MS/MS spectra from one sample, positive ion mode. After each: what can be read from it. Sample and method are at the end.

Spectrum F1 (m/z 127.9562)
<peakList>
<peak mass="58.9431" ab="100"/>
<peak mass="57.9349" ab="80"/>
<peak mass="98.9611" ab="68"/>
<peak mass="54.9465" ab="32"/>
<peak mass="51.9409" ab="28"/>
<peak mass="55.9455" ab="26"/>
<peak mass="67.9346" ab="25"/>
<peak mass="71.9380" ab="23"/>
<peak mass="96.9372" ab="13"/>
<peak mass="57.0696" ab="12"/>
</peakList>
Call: Reads as inorganic or metal-containing ion. Estimated probability 0.80. Observed at 22.9 min.

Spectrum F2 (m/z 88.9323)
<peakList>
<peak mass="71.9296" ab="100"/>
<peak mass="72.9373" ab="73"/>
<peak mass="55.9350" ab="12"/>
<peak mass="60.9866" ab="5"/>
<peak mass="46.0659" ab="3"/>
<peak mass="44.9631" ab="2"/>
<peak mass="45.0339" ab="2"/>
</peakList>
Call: Reads as inorganic or metal-containing ion. Estimated probability 0.80. Observed at 22.9 min.

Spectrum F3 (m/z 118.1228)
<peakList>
<peak mass="59.0733" ab="100"/>
<peak mass="58.0657" ab="82" label="C3H8N+ (C3H8O lost)"/>
<peak mass="44.0504" ab="61" label="C2H6N+ (C4H10O lost)"/>
<peak mass="72.0813" ab="57" label="C4H10N+ (C2H6O lost)"/>
<peak mass="100.1122" ab="37" label="C6H14N+ (H2O lost)"/>
<peak mass="45.0340" ab="22" label="C2H5O+ (C4H11N lost)"/>
<peak mass="118.1224" ab="22" label="precursor"/>
<peak mass="74.0971" ab="18" label="C4H12N+ (C2H4O lost)"/>
<peak mass="72.9373" ab="17"/>
<peak mass="46.0651" ab="7" label="C2H8N+ (C4H8O lost)"/>
</peakList>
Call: Likely N,N-Diethylethanolamine, CCN(CC)CCO (C6H15NO, [M+H]+). Estimated probability 0.80. Observed at 23.0 min.
Chance of each structure for C6H15NO [M+H]+: N,N-Diethylethanolamine, CCN(CC)CCO (0.80); not listed (0.20)

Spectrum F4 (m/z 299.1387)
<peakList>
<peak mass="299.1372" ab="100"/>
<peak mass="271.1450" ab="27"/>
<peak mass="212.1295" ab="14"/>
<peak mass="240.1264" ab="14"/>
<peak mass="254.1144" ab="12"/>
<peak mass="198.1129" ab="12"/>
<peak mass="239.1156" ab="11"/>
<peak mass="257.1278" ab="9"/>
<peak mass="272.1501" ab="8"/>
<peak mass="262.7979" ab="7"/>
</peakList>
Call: Ion C17H19N2O3+, likely [M+H]+ of C17H18N2O3; structure open. Observed at 23.1 min.

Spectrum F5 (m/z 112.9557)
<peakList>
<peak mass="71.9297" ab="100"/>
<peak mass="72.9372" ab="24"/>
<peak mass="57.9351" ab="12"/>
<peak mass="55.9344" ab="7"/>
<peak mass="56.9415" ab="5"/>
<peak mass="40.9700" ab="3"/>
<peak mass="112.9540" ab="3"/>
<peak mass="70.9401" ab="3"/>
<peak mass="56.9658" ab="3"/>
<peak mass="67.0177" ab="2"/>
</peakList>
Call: Reads as inorganic or metal-containing ion. Estimated probability 0.80. Observed at 23.3 min.

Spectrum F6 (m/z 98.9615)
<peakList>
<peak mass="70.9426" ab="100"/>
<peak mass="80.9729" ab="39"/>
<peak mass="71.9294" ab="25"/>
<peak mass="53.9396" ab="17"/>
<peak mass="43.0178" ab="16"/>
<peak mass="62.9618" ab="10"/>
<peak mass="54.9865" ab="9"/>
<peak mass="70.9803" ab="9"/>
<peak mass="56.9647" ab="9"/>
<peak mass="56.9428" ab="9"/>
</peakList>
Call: Reads as inorganic or metal-containing ion. Estimated probability 0.80. Observed at 23.3 min.

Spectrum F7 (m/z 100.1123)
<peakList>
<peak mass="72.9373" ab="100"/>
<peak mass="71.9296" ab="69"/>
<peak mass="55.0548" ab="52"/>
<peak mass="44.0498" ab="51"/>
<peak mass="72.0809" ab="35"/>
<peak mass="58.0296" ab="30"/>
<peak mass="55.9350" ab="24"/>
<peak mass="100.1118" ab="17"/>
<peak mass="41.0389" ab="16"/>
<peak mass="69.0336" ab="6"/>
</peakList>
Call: Ion C6H14N+, likely [M+H]+ of C6H13N; structure open. Much of the strong signal is not assigned to this ion. Observed at 23.4 min.

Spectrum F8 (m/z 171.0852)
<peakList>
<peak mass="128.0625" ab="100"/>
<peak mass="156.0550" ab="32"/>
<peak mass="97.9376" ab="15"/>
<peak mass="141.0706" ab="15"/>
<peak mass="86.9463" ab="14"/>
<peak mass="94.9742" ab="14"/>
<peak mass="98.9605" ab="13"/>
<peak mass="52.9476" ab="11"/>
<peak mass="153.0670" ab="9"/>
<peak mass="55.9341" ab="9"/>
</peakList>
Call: Not annotated. Observed at 23.4 min.

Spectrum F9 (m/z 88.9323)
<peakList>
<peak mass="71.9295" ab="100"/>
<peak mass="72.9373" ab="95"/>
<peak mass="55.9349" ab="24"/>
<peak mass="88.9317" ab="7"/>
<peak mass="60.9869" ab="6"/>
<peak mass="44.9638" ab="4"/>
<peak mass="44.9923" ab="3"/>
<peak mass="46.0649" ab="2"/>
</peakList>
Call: Reads as inorganic or metal-containing ion. Estimated probability 0.80. Observed at 23.5 min.

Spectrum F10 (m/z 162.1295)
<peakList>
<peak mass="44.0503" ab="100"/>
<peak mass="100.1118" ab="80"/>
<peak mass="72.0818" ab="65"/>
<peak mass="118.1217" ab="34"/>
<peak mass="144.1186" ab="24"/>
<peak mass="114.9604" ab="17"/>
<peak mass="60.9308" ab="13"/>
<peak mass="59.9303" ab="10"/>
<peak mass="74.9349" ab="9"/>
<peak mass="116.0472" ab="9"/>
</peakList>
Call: Precursor loses H2O to 144.1186. By mass alone: 100.1118 C6H14N+, 44.0503 C2H6N+. Observed at 23.6 min.

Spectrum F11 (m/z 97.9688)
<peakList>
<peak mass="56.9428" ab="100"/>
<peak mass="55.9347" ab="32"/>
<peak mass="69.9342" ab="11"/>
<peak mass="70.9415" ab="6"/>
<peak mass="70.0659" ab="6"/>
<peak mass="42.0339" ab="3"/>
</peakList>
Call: Reads as inorganic or metal-containing ion. Estimated probability 0.80. Observed at 23.7 min.

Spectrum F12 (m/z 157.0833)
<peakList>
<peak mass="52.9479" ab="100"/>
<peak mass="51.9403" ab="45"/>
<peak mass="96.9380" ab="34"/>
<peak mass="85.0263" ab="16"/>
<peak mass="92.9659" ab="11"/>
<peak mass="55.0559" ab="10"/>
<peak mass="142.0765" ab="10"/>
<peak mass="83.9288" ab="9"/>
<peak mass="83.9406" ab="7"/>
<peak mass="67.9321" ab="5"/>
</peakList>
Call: Reads as inorganic or metal-containing ion. Estimated probability 0.80. Observed at 23.7 min.

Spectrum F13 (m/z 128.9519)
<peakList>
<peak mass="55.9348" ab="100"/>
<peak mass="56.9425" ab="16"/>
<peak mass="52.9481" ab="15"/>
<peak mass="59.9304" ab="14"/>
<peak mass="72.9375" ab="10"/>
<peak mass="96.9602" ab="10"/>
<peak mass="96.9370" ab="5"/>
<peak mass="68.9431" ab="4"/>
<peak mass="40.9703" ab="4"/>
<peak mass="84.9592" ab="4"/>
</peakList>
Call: Reads as inorganic or metal-containing ion. Estimated probability 0.80. Observed at 23.7 min.

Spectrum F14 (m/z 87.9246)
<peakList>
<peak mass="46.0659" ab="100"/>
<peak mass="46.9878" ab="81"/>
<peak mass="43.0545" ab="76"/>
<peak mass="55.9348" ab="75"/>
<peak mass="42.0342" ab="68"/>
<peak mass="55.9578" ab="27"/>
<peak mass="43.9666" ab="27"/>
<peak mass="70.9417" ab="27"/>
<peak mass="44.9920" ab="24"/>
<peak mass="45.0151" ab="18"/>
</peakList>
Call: Unassigned. Observed at 23.8 min.

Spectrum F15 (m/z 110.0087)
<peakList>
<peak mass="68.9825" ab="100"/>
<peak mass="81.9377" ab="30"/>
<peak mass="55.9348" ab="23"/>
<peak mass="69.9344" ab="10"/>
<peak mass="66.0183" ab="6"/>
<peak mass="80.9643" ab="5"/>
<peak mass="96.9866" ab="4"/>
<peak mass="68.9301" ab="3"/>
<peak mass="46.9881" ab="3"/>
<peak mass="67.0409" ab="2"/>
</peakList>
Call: Reads as inorganic or metal-containing ion. Estimated probability 0.80. Observed at 23.9 min.

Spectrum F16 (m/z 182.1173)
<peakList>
<peak mass="80.0498" ab="100" label="C5H6N+"/>
<peak mass="94.0645" ab="51" label="C6H8N+ (C4H8O2 lost)"/>
<peak mass="43.0549" ab="17" label="C3H7+"/>
<peak mass="136.1108" ab="14" label="C9H14N+ (CH2O2 lost)"/>
<peak mass="68.0507" ab="12" label="C4H6N+"/>
<peak mass="122.9495" ab="8"/>
<peak mass="69.0697" ab="6" label="C5H9+"/>
<peak mass="126.0546" ab="6" label="C6H8NO2+ (C4H8 lost)"/>
<peak mass="41.0389" ab="6" label="C3H5+"/>
<peak mass="56.9423" ab="4"/>
</peakList>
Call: [M+H]+ of C10H15NO2; best candidate, uncertain: 4-methyl-2-(1h-pyrrol-1-yl)pentanoic acid, CC(C)CC(C(=O)O)n1cccc1. Estimated probability 0.68. Observed at 23.9 min.
Chance of each structure for C10H15NO2 [M+H]+: 4-methyl-2-(1h-pyrrol-1-yl)pentanoic acid, CC(C)CC(C(=O)O)n1cccc1 (0.68); 3-methyl-2-(pyrrol-1-ylmethyl)butanoic acid, CC(C)C(Cn1cccc1)C(=O)O (0.03); not listed (0.29)

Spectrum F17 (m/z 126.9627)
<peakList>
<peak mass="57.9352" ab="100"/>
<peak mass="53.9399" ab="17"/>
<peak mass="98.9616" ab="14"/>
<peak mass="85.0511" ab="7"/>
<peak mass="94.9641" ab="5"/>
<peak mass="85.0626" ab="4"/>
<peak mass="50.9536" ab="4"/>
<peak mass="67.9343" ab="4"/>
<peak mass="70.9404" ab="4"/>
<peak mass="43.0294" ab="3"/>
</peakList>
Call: Reads as inorganic or metal-containing ion. Estimated probability 0.80. Observed at 23.9 min.

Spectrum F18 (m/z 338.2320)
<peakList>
<peak mass="85.0283" ab="100" label="C4H5O2+"/>
<peak mass="135.1159" ab="70" label="C10H15+"/>
<peak mass="338.2299" ab="66" label="precursor"/>
<peak mass="60.0811" ab="18" label="C3H10N+"/>
<peak mass="93.0721" ab="12"/>
<peak mass="79.0541" ab="12" label="C6H7+"/>
<peak mass="157.0464" ab="10"/>
<peak mass="117.0696" ab="9" label="C9H9+"/>
<peak mass="46.0650" ab="8" label="C2H8N+"/>
<peak mass="149.1353" ab="7"/>
</peakList>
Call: A weak lead: CAR 12:3, C19H31NO4, [M+H]+. Estimated probability 0.52. Observed at 24.0 min.

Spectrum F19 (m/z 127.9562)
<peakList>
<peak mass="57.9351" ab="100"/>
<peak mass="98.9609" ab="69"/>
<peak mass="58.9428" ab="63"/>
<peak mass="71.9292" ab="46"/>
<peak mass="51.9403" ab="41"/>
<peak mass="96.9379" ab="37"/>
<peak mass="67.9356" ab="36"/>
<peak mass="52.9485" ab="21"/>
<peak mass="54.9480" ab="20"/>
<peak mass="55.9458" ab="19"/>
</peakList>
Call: Reads as inorganic or metal-containing ion. Estimated probability 0.80. Observed at 24.0 min.

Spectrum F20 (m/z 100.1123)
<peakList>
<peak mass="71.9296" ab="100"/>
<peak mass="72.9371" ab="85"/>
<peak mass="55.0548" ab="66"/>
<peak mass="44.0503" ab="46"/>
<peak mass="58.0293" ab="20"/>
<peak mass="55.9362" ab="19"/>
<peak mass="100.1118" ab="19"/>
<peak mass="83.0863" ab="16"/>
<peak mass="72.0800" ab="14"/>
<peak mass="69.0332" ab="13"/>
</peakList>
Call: Ion C6H14N+, likely [M+H]+ of C6H13N; structure open. Much of the strong signal is not assigned to this ion. Observed at 24.0 min.

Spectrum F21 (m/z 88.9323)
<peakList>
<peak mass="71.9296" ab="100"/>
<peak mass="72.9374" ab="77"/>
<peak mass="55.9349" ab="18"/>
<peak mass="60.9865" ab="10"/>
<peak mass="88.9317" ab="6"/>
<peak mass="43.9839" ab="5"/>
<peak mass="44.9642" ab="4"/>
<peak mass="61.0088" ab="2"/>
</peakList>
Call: Reads as inorganic or metal-containing ion. Estimated probability 0.80. Observed at 24.0 min.

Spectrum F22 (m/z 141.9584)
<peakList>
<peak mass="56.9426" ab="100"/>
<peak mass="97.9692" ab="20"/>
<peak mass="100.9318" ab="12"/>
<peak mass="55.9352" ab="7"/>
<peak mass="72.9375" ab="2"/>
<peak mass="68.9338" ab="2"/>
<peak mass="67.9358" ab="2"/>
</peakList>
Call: Reads as inorganic or metal-containing ion. Estimated probability 0.80. Observed at 24.0 min.

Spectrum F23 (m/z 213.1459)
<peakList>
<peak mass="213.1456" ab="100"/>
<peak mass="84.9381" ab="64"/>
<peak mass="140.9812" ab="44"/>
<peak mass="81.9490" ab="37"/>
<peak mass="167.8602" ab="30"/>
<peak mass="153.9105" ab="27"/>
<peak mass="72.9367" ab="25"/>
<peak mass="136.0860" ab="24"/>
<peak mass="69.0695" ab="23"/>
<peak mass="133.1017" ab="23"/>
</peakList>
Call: Unknown. Observed at 24.1 min.

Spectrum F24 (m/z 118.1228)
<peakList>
<peak mass="59.0734" ab="100"/>
<peak mass="58.0656" ab="98" label="C3H8N+ (C3H8O lost)"/>
<peak mass="44.0501" ab="64" label="C2H6N+ (C4H10O lost)"/>
<peak mass="72.0812" ab="46" label="C4H10N+ (C2H6O lost)"/>
<peak mass="45.0342" ab="37" label="C2H5O+ (C4H11N lost)"/>
<peak mass="100.1123" ab="35" label="C6H14N+ (H2O lost)"/>
<peak mass="118.1221" ab="20" label="precursor"/>
<peak mass="72.9367" ab="18"/>
<peak mass="74.0967" ab="14" label="C4H12N+ (C2H4O lost)"/>
<peak mass="71.9294" ab="9"/>
</peakList>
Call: Likely N,N-Diethylethanolamine, CCN(CC)CCO (C6H15NO, [M+H]+). Estimated probability 0.80. Observed at 24.1 min.
Chance of each structure for C6H15NO [M+H]+: N,N-Diethylethanolamine, CCN(CC)CCO (0.80); not listed (0.20)

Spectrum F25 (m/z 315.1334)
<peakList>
<peak mass="315.1328" ab="100" label="precursor"/>
<peak mass="174.0903" ab="21" label="C11H12NO+"/>
<peak mass="190.0824" ab="17"/>
<peak mass="96.0442" ab="16" label="C5H6NO+"/>
<peak mass="287.1353" ab="15"/>
<peak mass="269.1263" ab="14" label="C16H17N2O2+ (CH2O2 lost)"/>
<peak mass="231.1143" ab="13" label="C13H15N2O2+ (C4H4O2 lost)"/>
<peak mass="136.0750" ab="11" label="C8H10NO+"/>
<peak mass="161.0702" ab="9" label="C9H9N2O+"/>
<peak mass="273.1191" ab="9"/>
</peakList>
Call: Ion C17H19N2O4+, likely [M+H]+ of C17H18N2O4; structure open. Estimated probability 0.77. Observed at 24.2 min.

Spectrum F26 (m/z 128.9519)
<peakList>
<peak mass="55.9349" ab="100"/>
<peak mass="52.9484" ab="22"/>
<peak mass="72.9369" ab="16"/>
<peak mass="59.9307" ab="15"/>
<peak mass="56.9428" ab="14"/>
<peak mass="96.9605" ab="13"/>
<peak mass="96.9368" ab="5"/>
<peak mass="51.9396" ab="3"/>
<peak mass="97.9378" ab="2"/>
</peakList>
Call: Reads as inorganic or metal-containing ion. Estimated probability 0.80. Observed at 24.3 min.

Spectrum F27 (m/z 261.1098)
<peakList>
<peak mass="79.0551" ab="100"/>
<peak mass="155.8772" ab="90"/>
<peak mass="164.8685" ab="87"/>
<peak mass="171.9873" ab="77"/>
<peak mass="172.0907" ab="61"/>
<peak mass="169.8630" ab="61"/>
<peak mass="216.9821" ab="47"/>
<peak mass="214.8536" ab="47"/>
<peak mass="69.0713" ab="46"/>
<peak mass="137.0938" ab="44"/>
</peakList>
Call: Tentative composition C13H18NaO4+. Much of the strong signal is not assigned to this ion. Observed at 24.3 min.

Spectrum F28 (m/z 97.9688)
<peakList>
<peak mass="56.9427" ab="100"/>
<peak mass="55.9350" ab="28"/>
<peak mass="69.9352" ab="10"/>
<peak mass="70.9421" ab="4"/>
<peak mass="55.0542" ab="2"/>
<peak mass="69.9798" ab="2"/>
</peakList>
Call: Reads as inorganic or metal-containing ion. Estimated probability 0.80. Observed at 24.4 min.

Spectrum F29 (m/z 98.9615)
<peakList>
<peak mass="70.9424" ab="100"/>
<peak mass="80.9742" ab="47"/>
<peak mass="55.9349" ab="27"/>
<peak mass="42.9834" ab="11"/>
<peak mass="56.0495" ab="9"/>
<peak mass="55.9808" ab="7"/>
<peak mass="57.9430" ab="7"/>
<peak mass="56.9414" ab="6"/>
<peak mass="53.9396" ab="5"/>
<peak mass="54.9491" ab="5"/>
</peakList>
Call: Reads as inorganic or metal-containing ion. Estimated probability 0.80. Observed at 24.4 min.

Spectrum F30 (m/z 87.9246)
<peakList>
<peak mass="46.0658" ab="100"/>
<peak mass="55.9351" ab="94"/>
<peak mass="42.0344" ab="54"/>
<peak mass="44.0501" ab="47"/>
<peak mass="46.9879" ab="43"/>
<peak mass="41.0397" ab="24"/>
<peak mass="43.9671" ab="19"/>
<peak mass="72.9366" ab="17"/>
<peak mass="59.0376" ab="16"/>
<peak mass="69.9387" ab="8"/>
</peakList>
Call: No annotation. Observed at 24.4 min.

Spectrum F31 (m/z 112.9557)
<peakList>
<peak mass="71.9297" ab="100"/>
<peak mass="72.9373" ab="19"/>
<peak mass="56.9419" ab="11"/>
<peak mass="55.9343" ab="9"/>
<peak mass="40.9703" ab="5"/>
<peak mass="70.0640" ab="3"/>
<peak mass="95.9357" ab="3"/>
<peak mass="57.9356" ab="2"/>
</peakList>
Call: Reads as inorganic or metal-containing ion. Estimated probability 0.80. Observed at 24.5 min.

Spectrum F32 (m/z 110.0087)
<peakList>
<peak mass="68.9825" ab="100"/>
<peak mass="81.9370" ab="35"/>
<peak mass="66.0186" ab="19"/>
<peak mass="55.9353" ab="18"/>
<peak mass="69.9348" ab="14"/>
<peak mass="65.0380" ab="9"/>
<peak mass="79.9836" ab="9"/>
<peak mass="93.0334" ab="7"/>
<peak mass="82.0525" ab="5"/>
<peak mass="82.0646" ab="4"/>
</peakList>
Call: Reads as inorganic or metal-containing ion. Estimated probability 0.80. Observed at 24.5 min.

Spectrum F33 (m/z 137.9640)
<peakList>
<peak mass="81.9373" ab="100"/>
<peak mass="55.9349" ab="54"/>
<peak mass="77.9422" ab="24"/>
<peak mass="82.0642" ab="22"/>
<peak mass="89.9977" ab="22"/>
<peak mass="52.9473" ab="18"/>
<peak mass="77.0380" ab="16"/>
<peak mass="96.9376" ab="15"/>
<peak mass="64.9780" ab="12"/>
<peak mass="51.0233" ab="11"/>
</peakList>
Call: Reads as inorganic or metal-containing ion. Estimated probability 0.80. Observed at 24.5 min.

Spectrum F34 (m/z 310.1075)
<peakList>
<peak mass="292.0957" ab="100" label="C18H14NO3+ (H2O lost)"/>
<peak mass="250.0866" ab="81" label="C16H12NO2+ (C2H4O2 lost)"/>
<peak mass="119.0488" ab="64" label="C8H7O+"/>
<peak mass="310.1074" ab="45" label="precursor"/>
<peak mass="103.0533" ab="14" label="C8H7+"/>
<peak mass="270.8913" ab="13"/>
<peak mass="293.0986" ab="12"/>
<peak mass="120.0474" ab="11"/>
<peak mass="133.0606" ab="10"/>
<peak mass="206.1053" ab="9"/>
</peakList>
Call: [M+H]+ of C18H15NO4; a weak lead is O=C(O)CCc1nc(-c2ccc(O)cc2)c(-c2ccccc2)o1 or something close to it. Estimated probability 0.52. Observed at 24.6 min.
Chance of each structure for C18H15NO4 [M+H]+: O=C(O)CCc1nc(-c2ccc(O)cc2)c(-c2ccccc2)o1 (0.31); O=C(O)CCc1nc(-c2ccccc2)c(-c2ccc(O)cc2)o1 (0.11); not listed (0.58)

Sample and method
Organism: Homo sapiens
Instrument: 6545 Q-TOF LC/MS
Data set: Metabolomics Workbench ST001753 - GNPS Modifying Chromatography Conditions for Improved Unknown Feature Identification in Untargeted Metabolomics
